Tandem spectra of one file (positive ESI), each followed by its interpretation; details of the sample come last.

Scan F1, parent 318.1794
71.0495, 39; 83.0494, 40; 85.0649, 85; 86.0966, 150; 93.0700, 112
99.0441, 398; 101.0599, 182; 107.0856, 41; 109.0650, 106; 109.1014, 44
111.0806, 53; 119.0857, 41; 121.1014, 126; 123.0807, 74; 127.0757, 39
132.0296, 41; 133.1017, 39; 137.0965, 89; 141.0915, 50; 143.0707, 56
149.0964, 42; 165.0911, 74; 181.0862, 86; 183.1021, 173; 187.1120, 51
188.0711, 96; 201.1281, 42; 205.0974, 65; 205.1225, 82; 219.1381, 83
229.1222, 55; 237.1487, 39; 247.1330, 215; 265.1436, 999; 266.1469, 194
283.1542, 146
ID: Small ions: 143.0707 C7H11O3+, 137.0965 C9H13O+, 123.0807 C8H11O+, 121.1014 C9H13+, 111.0806 C7H11O+, 109.0650 C7H9O+, 101.0599 C5H9O2+, 99.0441 C5H7O2+, 93.0700 C7H9+, 86.0966 C5H12N+, 85.0649 C5H9O+. No formula scored well. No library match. RT 2.7 min.

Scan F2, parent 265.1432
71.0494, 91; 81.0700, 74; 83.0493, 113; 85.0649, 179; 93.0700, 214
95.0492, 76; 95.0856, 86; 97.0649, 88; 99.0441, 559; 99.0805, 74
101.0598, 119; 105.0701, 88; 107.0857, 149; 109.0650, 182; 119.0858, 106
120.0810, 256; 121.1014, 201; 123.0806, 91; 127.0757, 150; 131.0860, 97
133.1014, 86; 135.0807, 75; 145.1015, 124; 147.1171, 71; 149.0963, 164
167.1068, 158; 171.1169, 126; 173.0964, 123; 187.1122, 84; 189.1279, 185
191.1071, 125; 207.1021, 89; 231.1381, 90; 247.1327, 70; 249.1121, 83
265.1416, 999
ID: Mass differences fit H2O to 247.1327, C5H8O4 to 133.1014, C6H10O4 to 119.0858. Small ions: 171.1169 C13H15+, 149.0963 C10H13O+, 147.1171 C11H15+, 145.1015 C11H13+, 135.0807 C9H11O+, 133.1014 C10H13+, 131.0860 C10H11+, 127.0757 C7H11O2+, 123.0806 C8H11O+, 121.1014 C9H13+, 120.0810 C8H10N+, 119.0858 C9H11+, 109.0650 C7H9O+, 107.0857 C8H11+, 105.0701 C8H9+, 101.0598 C5H9O2+, 99.0805 C6H11O+, 99.0441 C5H7O2+, 97.0649 C6H9O+, 95.0856 C7H11+, 95.0492 C6H7O+, 93.0700 C7H9+, 85.0649 C5H9O+, 83.0493 C5H7O+, 81.0700 C6H9+, 71.0494 C4H7O+. No formula scored well. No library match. RT 2.8 min.

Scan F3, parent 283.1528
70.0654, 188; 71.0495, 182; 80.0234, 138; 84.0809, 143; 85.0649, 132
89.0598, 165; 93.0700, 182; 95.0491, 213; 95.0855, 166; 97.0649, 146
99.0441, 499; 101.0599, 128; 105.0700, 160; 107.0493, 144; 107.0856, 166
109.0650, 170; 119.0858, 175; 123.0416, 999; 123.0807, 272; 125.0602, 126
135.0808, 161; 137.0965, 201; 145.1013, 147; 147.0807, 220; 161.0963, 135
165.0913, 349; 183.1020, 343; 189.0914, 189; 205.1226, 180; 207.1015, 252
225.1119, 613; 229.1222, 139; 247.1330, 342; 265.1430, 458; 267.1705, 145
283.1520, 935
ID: Mass differences fit H2O to 265.1430, 2 H2O to 247.1330, 3 H2O to 229.1222. Small ions: 145.1013 C11H13+, 137.0965 C9H13O+, 135.0808 C9H11O+, 125.0602 C7H9O2+, 123.0807 C8H11O+, 119.0858 C9H11+, 109.0650 C7H9O+, 107.0856 C8H11+, 107.0493 C7H7O+, 105.0700 C8H9+, 101.0599 C5H9O2+, 99.0441 C5H7O2+, 97.0649 C6H9O+, 95.0855 C7H11+, 95.0491 C6H7O+, 93.0700 C7H9+, 89.0598 C4H9O2+, 85.0649 C5H9O+, 84.0809 C5H10N+, 71.0495 C4H7O+, 70.0654 C4H8N+. No formula scored well. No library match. RT 2.7 min.

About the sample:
Sample origin: Homo sapiens
Acquired on: Q Exactive
Study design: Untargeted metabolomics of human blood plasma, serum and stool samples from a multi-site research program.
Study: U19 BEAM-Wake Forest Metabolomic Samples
Tags: Serum, Plasma, Fecal
